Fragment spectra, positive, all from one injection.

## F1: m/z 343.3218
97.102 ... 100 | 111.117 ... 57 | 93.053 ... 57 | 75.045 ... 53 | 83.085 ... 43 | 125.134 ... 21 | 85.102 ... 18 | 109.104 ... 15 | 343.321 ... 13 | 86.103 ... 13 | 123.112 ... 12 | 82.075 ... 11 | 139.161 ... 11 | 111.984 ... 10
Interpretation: Tentatively the lipid MG O-18:1 (C21H42O3, [M+H]+). A better scan would help confirm this. (p = 0.54). Eluted at 7.5 min.

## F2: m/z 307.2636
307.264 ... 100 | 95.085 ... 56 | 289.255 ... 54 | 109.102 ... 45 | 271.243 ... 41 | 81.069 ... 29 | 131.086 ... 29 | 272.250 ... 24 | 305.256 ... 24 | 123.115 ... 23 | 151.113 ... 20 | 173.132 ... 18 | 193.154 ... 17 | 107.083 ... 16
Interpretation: Composition C20H35O2+; not identified further. Eluted at 7.5 min.

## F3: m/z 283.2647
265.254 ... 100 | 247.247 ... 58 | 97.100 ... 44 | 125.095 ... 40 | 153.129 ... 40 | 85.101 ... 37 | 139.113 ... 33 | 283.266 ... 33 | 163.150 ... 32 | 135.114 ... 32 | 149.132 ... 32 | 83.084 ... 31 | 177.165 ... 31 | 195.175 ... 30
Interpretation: Composition C18H35O2+; not identified further. A better scan would help confirm this. Eluted at 7.5 min.

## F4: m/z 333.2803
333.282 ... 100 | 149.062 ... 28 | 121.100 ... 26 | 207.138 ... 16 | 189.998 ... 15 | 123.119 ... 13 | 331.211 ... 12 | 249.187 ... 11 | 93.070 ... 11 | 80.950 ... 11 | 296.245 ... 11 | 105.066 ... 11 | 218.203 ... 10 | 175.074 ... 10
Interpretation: Fragments with one fitting formula: 121.100 C9H13+, 93.070 C7H9+. Eluted at 7.5 min.

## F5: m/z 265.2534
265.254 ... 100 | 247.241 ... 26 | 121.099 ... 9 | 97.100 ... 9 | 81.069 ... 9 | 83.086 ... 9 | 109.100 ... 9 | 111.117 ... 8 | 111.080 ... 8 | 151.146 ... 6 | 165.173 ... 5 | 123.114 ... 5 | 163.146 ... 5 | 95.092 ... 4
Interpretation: C18H33O+; most likely C18H34O2 as [M+H-H2O]+. No structure assigned. Eluted at 7.6 min.

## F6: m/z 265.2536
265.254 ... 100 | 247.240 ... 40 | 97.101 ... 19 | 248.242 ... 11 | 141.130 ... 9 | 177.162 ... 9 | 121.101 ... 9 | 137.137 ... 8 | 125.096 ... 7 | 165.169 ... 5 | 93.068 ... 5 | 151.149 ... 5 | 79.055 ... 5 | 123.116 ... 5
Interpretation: Candidate ion formulas, none certain: C18H33O+ 0.91. Fragments with one fitting formula: 123.116 C9H15+, 121.101 C9H13+, 97.101 C7H13+, 79.055 C6H7+. Eluted at 7.6 min.

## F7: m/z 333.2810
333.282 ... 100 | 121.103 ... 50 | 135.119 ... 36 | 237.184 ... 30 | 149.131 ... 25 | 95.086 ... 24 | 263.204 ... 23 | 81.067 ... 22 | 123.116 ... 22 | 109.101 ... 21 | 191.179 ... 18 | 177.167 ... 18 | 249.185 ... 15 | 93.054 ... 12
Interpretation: Fragments with one fitting formula: 123.116 C9H15+, 109.101 C8H13+, 95.086 C7H11+, 93.054 C3H9O3+. Eluted at 7.6 min.

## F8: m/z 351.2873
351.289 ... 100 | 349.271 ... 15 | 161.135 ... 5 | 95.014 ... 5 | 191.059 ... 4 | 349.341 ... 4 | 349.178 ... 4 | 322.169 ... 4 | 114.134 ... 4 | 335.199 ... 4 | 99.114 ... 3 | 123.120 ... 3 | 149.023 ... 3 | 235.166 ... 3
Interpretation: Ion formula probably C22H39O3+. A better scan would help confirm this. Eluted at 7.6 min.

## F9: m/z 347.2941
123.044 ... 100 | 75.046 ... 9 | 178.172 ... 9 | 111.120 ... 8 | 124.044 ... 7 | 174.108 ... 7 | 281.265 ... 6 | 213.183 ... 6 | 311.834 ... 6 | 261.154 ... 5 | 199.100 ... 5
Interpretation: Ion formula probably C23H39O2+. A better scan would help confirm this. (p = 0.76). Eluted at 7.7 min.
Candidates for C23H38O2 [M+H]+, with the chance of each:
  4-[(Z)-heptadec-10-enyl]benzene-1,2-diol, CCCCCCC=CCCCCCCCCCc1ccc(O)c(O)c1 12%
  5-(heptadec-12-enyl)resorcinol, CCCCC=CCCCCCCCCCCCc1cc(O)cc(O)c1 4%
  5-[(Z)-heptadec-8-enyl]benzene-1,3-diol, CCCCCCCCC=CCCCCCCCc1cc(O)cc(O)c1 4%
  not listed 80%

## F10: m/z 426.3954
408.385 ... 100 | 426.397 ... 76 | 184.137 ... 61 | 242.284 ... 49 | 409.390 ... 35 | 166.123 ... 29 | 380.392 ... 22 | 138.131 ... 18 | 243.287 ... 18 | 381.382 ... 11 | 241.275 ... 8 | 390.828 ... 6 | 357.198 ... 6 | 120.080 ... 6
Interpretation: Precursor loses H2O to 408.385. Fragments with one fitting formula: 166.123 C10H16NO+, 120.080 C8H10N+. Eluted at 7.7 min.

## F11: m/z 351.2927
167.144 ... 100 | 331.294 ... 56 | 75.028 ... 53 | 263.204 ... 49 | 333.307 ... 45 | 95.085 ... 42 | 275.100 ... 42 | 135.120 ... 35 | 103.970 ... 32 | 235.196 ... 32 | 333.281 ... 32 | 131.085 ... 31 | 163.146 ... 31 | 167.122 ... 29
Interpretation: Precursor loses H2O to 333.281. Fragments with one fitting formula: 131.085 C10H11+, 95.085 C7H11+. Eluted at 7.7 min.

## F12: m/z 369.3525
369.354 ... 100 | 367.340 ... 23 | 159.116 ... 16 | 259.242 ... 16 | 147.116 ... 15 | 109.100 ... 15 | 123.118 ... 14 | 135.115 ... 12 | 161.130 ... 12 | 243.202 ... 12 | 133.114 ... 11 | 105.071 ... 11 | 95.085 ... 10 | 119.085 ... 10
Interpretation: Fragments with one fitting formula: 159.116 C12H15+, 147.116 C11H15+, 123.118 C9H15+, 109.100 C8H13+, 95.085 C7H11+. Eluted at 7.8 min.

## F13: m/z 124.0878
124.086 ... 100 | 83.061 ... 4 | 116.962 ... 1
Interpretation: Ion formula probably C6H10N3+. A better scan would help confirm this. Eluted at 7.8 min.

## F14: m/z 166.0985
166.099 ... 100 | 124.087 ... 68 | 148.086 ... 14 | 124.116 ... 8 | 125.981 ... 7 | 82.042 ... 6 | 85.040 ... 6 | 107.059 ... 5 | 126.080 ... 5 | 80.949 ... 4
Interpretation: Candidate ion formulas, none certain: C8H12N3O+ 0.53. Top candidate: [M+H]+ of C8H11N3O. Precursor loses H2O to 148.086, C2H2O to 124.087. Fragments with one fitting formula: 148.086 C8H10N3+, 85.040 C3H5N2O+. Eluted at 7.9 min.

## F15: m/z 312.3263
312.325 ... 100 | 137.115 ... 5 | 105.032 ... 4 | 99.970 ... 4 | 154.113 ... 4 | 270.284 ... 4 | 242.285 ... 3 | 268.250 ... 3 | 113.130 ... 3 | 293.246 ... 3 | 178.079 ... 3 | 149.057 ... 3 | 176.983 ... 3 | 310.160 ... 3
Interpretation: Ion formula probably C20H42NO+. A better scan would help confirm this. Eluted at 7.9 min.

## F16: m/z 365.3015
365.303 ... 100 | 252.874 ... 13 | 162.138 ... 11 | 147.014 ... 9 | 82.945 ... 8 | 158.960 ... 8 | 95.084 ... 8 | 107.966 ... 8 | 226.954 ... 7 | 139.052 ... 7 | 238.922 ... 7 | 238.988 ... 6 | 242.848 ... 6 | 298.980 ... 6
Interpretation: Ion formula probably C21H42NaO3+. Another ion of the same compound would help confirm this. Eluted at 8.0 min.

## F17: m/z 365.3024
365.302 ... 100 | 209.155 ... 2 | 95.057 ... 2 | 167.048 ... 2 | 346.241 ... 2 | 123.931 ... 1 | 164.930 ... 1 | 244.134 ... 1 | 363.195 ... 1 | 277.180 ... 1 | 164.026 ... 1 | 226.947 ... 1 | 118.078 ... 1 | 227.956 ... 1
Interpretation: Ion formula probably C21H42NaO3+. Another ion of the same compound would help confirm this. Eluted at 8.0 min.

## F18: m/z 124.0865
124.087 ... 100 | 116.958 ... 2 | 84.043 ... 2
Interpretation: Composition C6H10N3+; not identified further. A better scan would help confirm this. Eluted at 8.0 min.

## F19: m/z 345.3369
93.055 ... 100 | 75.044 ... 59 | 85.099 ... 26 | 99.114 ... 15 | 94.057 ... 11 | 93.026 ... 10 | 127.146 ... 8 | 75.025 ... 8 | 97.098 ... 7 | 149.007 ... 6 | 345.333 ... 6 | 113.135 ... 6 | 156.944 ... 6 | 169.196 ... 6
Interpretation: Likely the lipid MG O-18:0 (C21H44O3, [M+H]+). A better scan would help confirm this. (p = 0.82). Eluted at 8.0 min.

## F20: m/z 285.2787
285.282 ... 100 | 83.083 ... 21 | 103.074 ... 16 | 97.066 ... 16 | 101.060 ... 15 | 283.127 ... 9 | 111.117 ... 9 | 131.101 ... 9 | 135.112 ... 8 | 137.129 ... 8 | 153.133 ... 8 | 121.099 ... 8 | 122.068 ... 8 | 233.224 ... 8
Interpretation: Fragments with one fitting formula: 111.117 C8H15+, 101.060 C5H9O2+. Eluted at 8.0 min.

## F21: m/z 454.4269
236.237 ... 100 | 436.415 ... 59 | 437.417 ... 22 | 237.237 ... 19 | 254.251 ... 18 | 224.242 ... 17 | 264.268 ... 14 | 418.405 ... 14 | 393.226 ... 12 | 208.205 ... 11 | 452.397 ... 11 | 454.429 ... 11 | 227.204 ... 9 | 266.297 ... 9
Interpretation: Likely the lipid Cer 28:1;O2 (C28H55NO3, [M+H]+). (p = 0.74). Eluted at 8.1 min.

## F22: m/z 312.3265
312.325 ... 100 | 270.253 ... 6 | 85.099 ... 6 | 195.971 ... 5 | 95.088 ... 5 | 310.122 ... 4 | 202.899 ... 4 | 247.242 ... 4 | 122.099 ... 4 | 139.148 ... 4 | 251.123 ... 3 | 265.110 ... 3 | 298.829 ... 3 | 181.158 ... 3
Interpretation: Ion formula probably C20H42NO+. A better scan would help confirm this. Eluted at 8.2 min.

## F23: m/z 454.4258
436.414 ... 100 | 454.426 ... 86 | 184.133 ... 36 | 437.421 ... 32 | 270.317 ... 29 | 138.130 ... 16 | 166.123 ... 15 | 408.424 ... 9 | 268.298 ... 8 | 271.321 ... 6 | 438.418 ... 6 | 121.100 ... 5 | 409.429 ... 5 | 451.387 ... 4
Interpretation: [M+H]+ of C28H55NO3; a weak lead is 10-(octadecylamino)-10-oxodecanoic acid, CCCCCCCCCCCCCCCCCCNC(=O)CCCCCCCCC(=O)O or something close to it. Likely class: Fatty Acyls. (p = 0.66). Eluted at 8.2 min.
Candidates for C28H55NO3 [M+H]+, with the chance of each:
  10-(octadecylamino)-10-oxodecanoic acid, CCCCCCCCCCCCCCCCCCNC(=O)CCCCCCCCC(=O)O 66%
  not listed 34%

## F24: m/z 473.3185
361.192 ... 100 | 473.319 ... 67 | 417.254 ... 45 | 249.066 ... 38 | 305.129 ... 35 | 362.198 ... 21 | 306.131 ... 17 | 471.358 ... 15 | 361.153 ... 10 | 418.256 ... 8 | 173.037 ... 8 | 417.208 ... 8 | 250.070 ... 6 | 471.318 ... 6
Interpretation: C29H46O3P+; most likely C29H45O3P as [M+H]+. No structure assigned. Likely class: Benzene and substituted derivatives. (p = 0.90). Eluted at 8.2 min.
Candidates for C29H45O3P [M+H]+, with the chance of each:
  CC(C)(C)c1ccc(OP(C)(=O)Oc2ccc(C(C)(C)C)cc2C(C)(C)C)c(C(C)(C)C)c1 25%
  bis(2,4-ditert-butylphenyl) methyl phosphite, COP(Oc1ccc(C(C)(C)C)cc1C(C)(C)C)Oc1ccc(C(C)(C)C)cc1C(C)(C)C 14%
  Cc1cc(C(C)(C)C)c(OP(O)Oc2ccc(C(C)(C)C)cc2C(C)(C)C)c(C(C)(C)C)c1 11%
  not listed 50%

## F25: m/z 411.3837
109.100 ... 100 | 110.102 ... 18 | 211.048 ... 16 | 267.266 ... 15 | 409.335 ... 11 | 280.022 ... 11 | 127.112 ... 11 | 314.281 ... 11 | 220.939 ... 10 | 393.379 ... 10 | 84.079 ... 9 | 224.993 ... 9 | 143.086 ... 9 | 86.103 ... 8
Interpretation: Ion formula probably C26H51O3+. (p = 0.82). Eluted at 8.2 min.

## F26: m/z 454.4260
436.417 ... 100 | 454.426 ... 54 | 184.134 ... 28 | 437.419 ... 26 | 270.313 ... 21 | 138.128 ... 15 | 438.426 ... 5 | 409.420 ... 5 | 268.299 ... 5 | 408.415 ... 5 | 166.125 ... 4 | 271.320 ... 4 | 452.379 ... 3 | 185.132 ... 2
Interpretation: Composition C28H56NO3+; not identified further. A better scan would help confirm this. (p = 0.93). Eluted at 8.2 min.
Candidates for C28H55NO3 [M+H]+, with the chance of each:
  10-(octadecylamino)-10-oxodecanoic acid, CCCCCCCCCCCCCCCCCCNC(=O)CCCCCCCCC(=O)O 12%
  not listed 88%

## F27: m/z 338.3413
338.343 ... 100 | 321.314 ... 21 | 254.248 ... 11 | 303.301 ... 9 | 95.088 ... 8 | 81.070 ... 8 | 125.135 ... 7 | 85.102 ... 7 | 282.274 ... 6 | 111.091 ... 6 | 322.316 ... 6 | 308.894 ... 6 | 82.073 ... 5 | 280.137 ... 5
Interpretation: Composition C22H44NO+; not identified further. Eluted at 8.2 min.

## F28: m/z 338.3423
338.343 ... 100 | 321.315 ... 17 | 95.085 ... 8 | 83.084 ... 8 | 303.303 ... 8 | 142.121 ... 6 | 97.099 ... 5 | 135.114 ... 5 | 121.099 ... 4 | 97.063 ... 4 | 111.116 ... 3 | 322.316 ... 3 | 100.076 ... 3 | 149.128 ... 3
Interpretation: Likely the lipid FA 22:1 amide (C22H43NO, [M+H]+). (p = 0.74). Eluted at 8.3 min.

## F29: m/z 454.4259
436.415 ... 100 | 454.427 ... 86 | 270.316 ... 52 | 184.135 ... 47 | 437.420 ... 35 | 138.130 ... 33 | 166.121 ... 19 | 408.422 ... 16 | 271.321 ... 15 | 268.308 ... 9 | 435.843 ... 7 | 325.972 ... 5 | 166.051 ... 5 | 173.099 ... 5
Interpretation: Composition C28H56NO3+; not identified further. A better scan would help confirm this. (p = 0.96). Eluted at 8.3 min.

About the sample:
Organism or sample type: Homo sapiens
Acquired on: impact
Time: day 0
Material: feces
Extract: ethanol-water (9:1)
Clinical group: healthy
Method: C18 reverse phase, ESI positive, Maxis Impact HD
Dataset: Malawi Legume Study
